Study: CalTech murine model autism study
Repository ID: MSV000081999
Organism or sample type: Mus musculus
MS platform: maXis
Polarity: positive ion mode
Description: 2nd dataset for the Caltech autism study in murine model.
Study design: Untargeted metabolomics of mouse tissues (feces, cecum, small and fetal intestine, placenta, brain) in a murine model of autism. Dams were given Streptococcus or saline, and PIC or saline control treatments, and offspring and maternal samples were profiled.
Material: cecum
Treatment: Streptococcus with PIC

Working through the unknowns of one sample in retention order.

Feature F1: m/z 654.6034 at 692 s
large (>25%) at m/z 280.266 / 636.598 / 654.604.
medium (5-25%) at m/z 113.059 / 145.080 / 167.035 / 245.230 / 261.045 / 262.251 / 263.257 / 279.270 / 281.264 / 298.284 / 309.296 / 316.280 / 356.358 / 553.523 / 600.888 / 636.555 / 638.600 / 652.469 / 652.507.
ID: A weak lead: Cer 40:1;O4, C40H79NO5, [M+H]+.

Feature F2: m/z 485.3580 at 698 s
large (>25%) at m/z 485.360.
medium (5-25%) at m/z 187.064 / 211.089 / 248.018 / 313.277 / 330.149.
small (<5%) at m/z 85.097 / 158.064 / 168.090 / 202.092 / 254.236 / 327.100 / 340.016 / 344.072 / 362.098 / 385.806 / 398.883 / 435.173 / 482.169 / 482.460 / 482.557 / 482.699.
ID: Best ion formula, uncertain: C29H50NaO4+. Another ion of the same compound would help confirm this.

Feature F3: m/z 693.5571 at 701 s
large (>25%) at m/z 552.537 [C35H70NO3+ (loss of C2H8NO4P)] / 553.536 / 693.555 [precursor].
medium (5-25%) at m/z 308.293 [C20H38NO+] / 326.307 [C20H40NO2+] / 534.519 / 551.501 [C35H67O4+ (loss of C2H11N2O3P)] / 553.471 / 554.543 / 691.455.
small (<5%) at m/z 123.115 / 184.068 / 203.129 / 229.149 / 258.175 / 266.293 / 267.282 / 311.301 / 508.353 / 535.520 / 592.308 / 690.453.
ID: Probably PE-Cer 35:0;O3, C37H77N2O7P, as [M+H]+.
